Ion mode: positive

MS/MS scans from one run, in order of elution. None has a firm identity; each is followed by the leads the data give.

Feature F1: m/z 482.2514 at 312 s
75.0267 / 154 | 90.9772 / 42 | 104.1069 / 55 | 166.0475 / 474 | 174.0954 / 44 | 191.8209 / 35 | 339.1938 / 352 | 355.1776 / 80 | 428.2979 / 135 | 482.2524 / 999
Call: Best ion formula, uncertain: C26H37NNaO6+. This ion alone may not settle the call. (p = 0.82).
Assigned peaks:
  104.1069 C5H14NO+
  166.0475 C6H9NNaO3+
  339.1938 C20H28NaO3+
  355.1776 C21H25NO4+•
  482.2524 C26H37NNaO6+ precursor

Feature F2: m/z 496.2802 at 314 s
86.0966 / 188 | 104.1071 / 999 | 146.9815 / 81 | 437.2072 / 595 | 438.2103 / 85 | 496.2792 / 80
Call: Tentatively the lipid LPC O-16:4 (C24H44NO6P, [M+Na]+). (p = 0.65).
Assigned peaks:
  86.0966 C5H12N+
  104.1071 C5H14NO+
  146.9815 C2H5NaO4P+
  437.2072 C21H35NaO6P+ (loss of C3H9N)
  496.2792 C24H44NNaO6P+ precursor

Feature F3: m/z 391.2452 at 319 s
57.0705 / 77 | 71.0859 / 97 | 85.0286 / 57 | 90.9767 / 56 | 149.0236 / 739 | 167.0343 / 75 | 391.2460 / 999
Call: Ion C21H36NaO5+, likely [M+Na]+ of C21H36O5; structure open. A better scan would help confirm this. (p = 0.74).
Assigned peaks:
  57.0705 C4H9+
  71.0859 C5H11+
  85.0286 C4H5O2+
  149.0236 C8H5O3+
  167.0343 C8H7O4+
  391.2460 C21H36NaO5+ precursor

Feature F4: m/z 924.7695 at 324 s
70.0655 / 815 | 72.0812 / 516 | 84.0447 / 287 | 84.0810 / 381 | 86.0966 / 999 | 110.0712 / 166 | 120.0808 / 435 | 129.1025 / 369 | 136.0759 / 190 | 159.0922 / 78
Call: Small ions: 159.0922 C10H11N2+, 136.0759 C8H10NO+, 129.1025 C6H13N2O+, 120.0808 C8H10N+, 110.0712 C5H8N3+, 86.0966 C5H12N+, 84.0810 C5H10N+, 84.0447 C4H6NO+, 72.0812 C4H10N+, 70.0655 C4H8N+. Commonly read as 136.0759 (tyrosine immonium), 120.0808 (phenylalanine immonium), 110.0712 (histidine immonium), though other structures fit. Formula: undetermined. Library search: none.

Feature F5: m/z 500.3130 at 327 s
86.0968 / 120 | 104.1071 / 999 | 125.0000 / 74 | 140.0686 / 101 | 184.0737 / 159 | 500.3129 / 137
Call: Composition C26H47NO6P+; not identified further. Likely class: Glycerophospholipids. (p = 0.97).
Assigned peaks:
  86.0968 C5H12N+
  104.1071 C5H14NO+
  125.0000 C2H6O4P+
  184.0737 C5H15NO4P+
  500.3129 C26H47NO6P+ precursor

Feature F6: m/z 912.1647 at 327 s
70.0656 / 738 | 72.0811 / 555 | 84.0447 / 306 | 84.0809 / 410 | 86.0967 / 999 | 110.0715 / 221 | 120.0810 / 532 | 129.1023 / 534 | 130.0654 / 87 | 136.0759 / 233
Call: Small ions: 136.0759 C8H10NO+, 130.0654 C9H8N+, 129.1023 C6H13N2O+, 120.0810 C8H10N+, 110.0715 C5H8N3+, 86.0967 C5H12N+, 84.0809 C5H10N+, 84.0447 C4H6NO+, 72.0811 C4H10N+, 70.0656 C4H8N+. Commonly read as 136.0759 (tyrosine immonium), 120.0810 (phenylalanine immonium), 110.0715 (histidine immonium), though other structures fit. Formula: undetermined. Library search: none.

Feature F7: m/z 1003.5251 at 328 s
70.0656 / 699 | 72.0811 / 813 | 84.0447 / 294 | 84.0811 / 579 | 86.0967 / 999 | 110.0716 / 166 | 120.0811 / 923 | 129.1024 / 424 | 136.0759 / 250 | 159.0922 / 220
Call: Small ions: 159.0922 C10H11N2+, 136.0759 C8H10NO+, 129.1024 C6H13N2O+, 120.0811 C8H10N+, 110.0716 C5H8N3+, 86.0967 C5H12N+, 84.0811 C5H10N+, 84.0447 C4H6NO+, 72.0811 C4H10N+, 70.0656 C4H8N+. Commonly read as 159.0922 (tryptophan immonium), 136.0759 (tyrosine immonium), 120.0811 (phenylalanine immonium), though other structures fit. Formula: undetermined. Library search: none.

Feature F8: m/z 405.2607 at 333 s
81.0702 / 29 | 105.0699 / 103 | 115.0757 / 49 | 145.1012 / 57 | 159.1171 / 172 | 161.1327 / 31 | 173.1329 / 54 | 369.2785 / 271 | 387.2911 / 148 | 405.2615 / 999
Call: Small ions: 173.1329 C13H17+, 161.1327 C12H17+, 159.1171 C12H15+, 145.1012 C11H13+, 115.0757 C6H11O2+, 105.0699 C8H9+, 81.0702 C6H9+. Formula: undetermined. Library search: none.

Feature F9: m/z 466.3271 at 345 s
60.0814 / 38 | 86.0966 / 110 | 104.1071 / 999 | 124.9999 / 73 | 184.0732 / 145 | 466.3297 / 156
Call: Tentatively the lipid LPC O-15:1 (C23H48NO6P, [M+H]+). (p = 0.67).
Assigned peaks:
  86.0966 C5H12N+
  104.1071 C5H14NO+
  124.9999 C2H6O4P+
  184.0732 C5H15NO4P+
  466.3297 C23H49NO6P+ precursor

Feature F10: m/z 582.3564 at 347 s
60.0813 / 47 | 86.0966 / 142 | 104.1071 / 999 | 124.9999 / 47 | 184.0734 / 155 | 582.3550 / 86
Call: Tentatively the lipid LPC 23:6 (C31H53NO7P, [M]+). (p = 0.62).
Assigned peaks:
  60.0813 C3H10N+
  86.0966 C5H12N+
  104.1071 C5H14NO+
  124.9999 C2H6O4P+
  184.0734 C5H15NO4P+
  582.3550 C31H53NO7P+ precursor

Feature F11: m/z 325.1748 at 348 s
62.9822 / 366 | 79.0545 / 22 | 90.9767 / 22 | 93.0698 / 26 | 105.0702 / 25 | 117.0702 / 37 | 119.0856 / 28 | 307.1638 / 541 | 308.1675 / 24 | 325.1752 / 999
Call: Precursor loses H2O to 307.1638. Small ions: 119.0856 C9H11+, 117.0702 C9H9+. Formula: undetermined. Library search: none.

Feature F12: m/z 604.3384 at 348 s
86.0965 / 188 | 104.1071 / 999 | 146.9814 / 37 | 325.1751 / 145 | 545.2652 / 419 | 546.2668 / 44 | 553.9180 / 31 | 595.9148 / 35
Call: Precursor loses C3H9N to 545.2652. Small ions: 104.1071 C5H14NO+, 86.0965 C5H12N+. Commonly read as 104.1071 (choline), 86.0965 (leucine or isoleucine immonium), though other structures fit. Ranked ion formulas (unconfirmed): C35H46N3O6+, score 0.28. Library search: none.

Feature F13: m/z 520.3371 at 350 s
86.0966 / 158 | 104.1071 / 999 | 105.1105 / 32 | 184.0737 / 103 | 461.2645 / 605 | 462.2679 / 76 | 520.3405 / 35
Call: Ion C24H52NNaO7P+, likely [M+Na]+ of C24H52NO7P; structure open. Likely class: Glycerophospholipids. (p = 0.98).
Assigned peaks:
  86.0966 C5H12N+
  104.1071 C5H14NO+
  461.2645 C21H43NaO7P+ (loss of C3H9N)
  520.3405 C24H52NNaO7P+ precursor
Candidates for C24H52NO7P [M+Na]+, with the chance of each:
  1-O-(1-hydroxyhexadecyl)-glycero-3-phosphocholine, CCCCCCCCCCCCCCCC(O)OCC(O)COP(=O)([O-])OCC[N+](C)(C)C (17%)
  CCCCCCCCCCCCCCCCOOCC(O)COP(=O)([O-])OCC[N+](C)(C)C (5%)
  other (78%)

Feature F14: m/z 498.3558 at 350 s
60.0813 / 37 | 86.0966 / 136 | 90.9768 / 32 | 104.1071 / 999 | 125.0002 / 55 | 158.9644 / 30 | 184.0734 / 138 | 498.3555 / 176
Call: Ion C24H53NO7P+, likely [M+H]+ of C24H52NO7P; structure open. Likely class: Glycerophospholipids. (p = 0.98).
Assigned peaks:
  86.0966 C5H12N+
  104.1071 C5H14NO+
  125.0002 C2H6O4P+
  184.0734 C5H15NO4P+
  498.3555 C24H53NO7P+ precursor
Candidates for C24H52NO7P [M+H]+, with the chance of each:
  1-O-(1-hydroxyhexadecyl)-glycero-3-phosphocholine, CCCCCCCCCCCCCCCC(O)OCC(O)COP(=O)([O-])OCC[N+](C)(C)C (30%)
  CCCCCCCCCCCCCCC(O)COCC(O)COP(=O)([O-])OCC[N+](C)(C)C (in silico) (3%)
  other (67%)

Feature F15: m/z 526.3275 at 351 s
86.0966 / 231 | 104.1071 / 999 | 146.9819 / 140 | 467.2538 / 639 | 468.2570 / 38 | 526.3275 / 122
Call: Probably LPC O-18:3, C26H50NO6P, as [M+Na]+. This ion alone may not settle the call. (p = 0.87).
Assigned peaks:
  86.0966 C5H12N+
  104.1071 C5H14NO+
  146.9819 C2H5NaO4P+
  467.2538 C23H41NaO6P+ (loss of C3H9N)
  526.3275 C26H50NNaO6P+ precursor

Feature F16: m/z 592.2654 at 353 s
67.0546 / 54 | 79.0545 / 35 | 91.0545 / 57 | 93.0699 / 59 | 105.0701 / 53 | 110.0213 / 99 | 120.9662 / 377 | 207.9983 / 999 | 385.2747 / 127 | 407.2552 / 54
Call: Tentatively the lipid LPS 22:6 (C28H44NO9P, [M+Na]+). (p = 0.52).
Assigned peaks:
  67.0546 C5H7+
  91.0545 C7H7+
  93.0699 C7H9+
  105.0701 C8H9+
  110.0213 C3H5NNaO2+
  207.9983 C3H8NNaO6P+
  385.2747 C25H37O3+

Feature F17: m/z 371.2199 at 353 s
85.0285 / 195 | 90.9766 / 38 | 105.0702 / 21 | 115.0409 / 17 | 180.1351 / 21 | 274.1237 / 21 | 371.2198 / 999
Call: Ion C21H32NaO4+, likely [M+Na]+ of C21H32O4; structure open. (p = 0.79).
Assigned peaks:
  85.0285 C4H5O2+
  105.0702 C8H9+
  371.2198 C21H32NaO4+ precursor
Candidates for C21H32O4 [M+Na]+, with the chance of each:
  Alfadolone, CC12CC(=O)C3C(CCC4CC(O)CCC43C)C1CCC2C(=O)CO (50%)
  CC(=O)C1(O)CCC2C3CCC4CC(O)CCC4(C)C3C(=O)CC21C (16%)
  CC(=O)C1(O)CCC2C3CC(O)C4CC(=O)CCC4(C)C3CCC21C (6%)
  other (28%)

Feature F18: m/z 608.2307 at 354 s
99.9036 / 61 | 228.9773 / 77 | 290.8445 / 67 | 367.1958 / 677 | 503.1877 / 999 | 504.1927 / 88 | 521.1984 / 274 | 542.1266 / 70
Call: Ranked ion formulas (unconfirmed): C22H43NO16P+, score 0.09. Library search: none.

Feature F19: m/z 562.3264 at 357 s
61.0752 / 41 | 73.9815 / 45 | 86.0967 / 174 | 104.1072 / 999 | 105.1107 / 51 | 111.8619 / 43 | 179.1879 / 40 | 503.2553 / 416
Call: Tentatively the lipid LPC 18:0 (C26H54NO7P, [M+K]+). (p = 0.56).
Assigned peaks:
  86.0967 C5H12N+
  104.1072 C5H14NO+
  503.2553 C23H45KO7P+ (loss of C3H9N)

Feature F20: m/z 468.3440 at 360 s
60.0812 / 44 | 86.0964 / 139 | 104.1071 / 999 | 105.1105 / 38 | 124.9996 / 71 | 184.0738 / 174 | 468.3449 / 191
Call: Probably LPC O-15:0, C23H50NO6P, as [M+H]+. (p = 0.83).
Assigned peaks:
  60.0812 C3H10N+
  86.0964 C5H12N+
  104.1071 C5H14NO+
  124.9996 C2H6O4P+
  184.0738 C5H15NO4P+
  468.3449 C23H51NO6P+ precursor

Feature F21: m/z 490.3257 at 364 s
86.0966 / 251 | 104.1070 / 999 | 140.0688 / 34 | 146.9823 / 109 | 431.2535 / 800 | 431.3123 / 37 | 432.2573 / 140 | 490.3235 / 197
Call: Probably LPC O-15:0, C23H50NO6P, as [M+Na]+. (p = 0.72).
Assigned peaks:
  86.0966 C5H12N+
  104.1070 C5H14NO+
  146.9823 C2H5NaO4P+
  431.2535 C20H41NaO6P+ (loss of C3H9N)
  490.3235 C23H50NNaO6P+ precursor

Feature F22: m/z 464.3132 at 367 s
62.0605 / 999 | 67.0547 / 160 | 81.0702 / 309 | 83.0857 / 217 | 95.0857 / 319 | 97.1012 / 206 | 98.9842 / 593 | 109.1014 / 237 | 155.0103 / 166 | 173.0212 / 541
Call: Tentatively the lipid LPE O-18:2 (C23H46NO6P, [M+H]+). (p = 0.55).
Assigned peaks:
  62.0605 C2H8NO+
  67.0547 C5H7+
  81.0702 C6H9+
  83.0857 C6H11+
  95.0857 C7H11+
  97.1012 C7H13+
  98.9842 H4O4P+
  109.1014 C8H13+
  155.0103 C3H8O5P+
  173.0212 C3H10O6P+

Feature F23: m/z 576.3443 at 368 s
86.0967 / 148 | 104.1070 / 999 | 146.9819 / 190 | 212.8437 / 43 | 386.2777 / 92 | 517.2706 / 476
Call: Best ion formula, uncertain: C30H52NNaO6P+. Likely class: Glycerophospholipids. This ion alone may not settle the call. (p = 0.72).
Assigned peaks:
  86.0967 C5H12N+
  104.1070 C5H14NO+
  146.9819 C2H5NaO4P+
  517.2706 C27H43NaO6P+ (loss of C3H9N)

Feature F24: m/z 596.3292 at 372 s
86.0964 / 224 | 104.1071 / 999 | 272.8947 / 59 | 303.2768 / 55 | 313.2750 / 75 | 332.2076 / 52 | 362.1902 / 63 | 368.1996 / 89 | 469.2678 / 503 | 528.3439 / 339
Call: Small ions: 104.1071 C5H14NO+, 86.0964 C5H12N+. Commonly read as 104.1071 (choline), 86.0964 (leucine or isoleucine immonium), though other structures fit. Formula: undetermined. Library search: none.

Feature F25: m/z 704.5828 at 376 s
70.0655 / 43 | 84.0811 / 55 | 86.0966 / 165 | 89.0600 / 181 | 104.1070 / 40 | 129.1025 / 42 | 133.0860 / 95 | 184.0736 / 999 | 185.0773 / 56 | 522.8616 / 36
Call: Small ions: 133.0860 C6H13O3+, 89.0600 C4H9O2+, 86.0966 C5H12N+, 84.0811 C5H10N+. Commonly read as 89.0600 (polyethylene glycol unit), though other structures fit. Formula: undetermined. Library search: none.

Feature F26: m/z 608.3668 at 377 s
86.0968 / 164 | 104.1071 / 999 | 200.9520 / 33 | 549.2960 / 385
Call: Tentatively the lipid LPC 23:4 (C31H56NO7P, [M+Na]+). This ion alone may not settle the call. (p = 0.50).
Assigned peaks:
  86.0968 C5H12N+
  104.1071 C5H14NO+
  549.2960 C28H47NaO7P+ (loss of C3H9N)

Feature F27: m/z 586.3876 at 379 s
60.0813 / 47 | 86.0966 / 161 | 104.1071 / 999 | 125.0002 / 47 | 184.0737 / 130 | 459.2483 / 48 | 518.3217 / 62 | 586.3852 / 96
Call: Tentatively the lipid LPC 23:4 (C31H56NO7P, [M+H]+). (p = 0.58).
Assigned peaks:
  60.0813 C3H10N+
  86.0966 C5H12N+
  104.1071 C5H14NO+
  125.0002 C2H6O4P+
  184.0737 C5H15NO4P+
  586.3852 C31H57NO7P+ precursor

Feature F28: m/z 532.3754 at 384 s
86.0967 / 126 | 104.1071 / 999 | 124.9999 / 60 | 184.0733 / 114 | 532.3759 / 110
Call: Tentatively the lipid LPC O-20:3 (C28H54NO6P, [M+H]+). (p = 0.80).
Assigned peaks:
  86.0967 C5H12N+
  104.1071 C5H14NO+
  124.9999 C2H6O4P+
  184.0733 C5H15NO4P+
  532.3759 C28H55NO6P+ precursor

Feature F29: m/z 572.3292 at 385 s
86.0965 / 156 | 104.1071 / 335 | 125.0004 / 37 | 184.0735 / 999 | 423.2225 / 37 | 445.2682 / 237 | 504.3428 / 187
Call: Small ions: 104.1071 C5H14NO+, 86.0965 C5H12N+. Commonly read as 104.1071 (choline), though other structures fit. Formula: undetermined. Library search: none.

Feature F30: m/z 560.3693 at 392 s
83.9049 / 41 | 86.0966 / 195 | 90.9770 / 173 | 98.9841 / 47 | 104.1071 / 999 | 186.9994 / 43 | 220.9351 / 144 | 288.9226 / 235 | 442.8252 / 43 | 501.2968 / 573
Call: Best ion formula, uncertain: C29H55NO7P+. A better scan would help confirm this. (p = 0.59).
Assigned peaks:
  86.0966 C5H12N+
  98.9841 H4O4P+
  104.1071 C5H14NO+
  501.2968 C26H46O7P+ (loss of C3H9N)

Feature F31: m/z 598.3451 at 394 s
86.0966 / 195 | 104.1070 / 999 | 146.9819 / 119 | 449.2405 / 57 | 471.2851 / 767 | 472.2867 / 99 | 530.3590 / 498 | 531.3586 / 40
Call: Small ions: 104.1070 C5H14NO+, 86.0966 C5H12N+. Commonly read as 104.1070 (choline), 86.0966 (leucine or isoleucine immonium), though other structures fit. Formula: undetermined. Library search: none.

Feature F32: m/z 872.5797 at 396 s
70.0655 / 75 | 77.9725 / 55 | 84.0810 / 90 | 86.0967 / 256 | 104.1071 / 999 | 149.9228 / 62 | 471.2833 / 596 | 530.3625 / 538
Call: Small ions: 104.1071 C5H14NO+, 86.0967 C5H12N+, 84.0810 C5H10N+, 70.0655 C4H8N+. Commonly read as 104.1071 (choline), 86.0967 (leucine or isoleucine immonium), though other structures fit. Formula: undetermined. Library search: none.

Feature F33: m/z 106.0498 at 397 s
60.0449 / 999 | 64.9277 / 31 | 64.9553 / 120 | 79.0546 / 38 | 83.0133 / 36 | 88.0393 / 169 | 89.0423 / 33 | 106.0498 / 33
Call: Tentatively SERINE, NC(CO)C(=O)O or a related isomer (C3H7NO3, [M+H]+). Likely class: Carboxylic acids and derivatives. (p = 0.64).
Assigned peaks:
  60.0449 C2H6NO+ (loss of CH2O2)
  88.0393 C3H6NO2+ (loss of H2O)
  106.0498 C3H8NO3+ precursor
Candidates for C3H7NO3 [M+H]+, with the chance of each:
  SERINE, NC(CO)C(=O)O (42%)
  other (58%)

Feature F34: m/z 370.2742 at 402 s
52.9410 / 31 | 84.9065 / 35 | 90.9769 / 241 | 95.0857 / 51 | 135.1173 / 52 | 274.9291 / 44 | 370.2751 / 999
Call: Best ion formula, uncertain: C24H36NO2+.
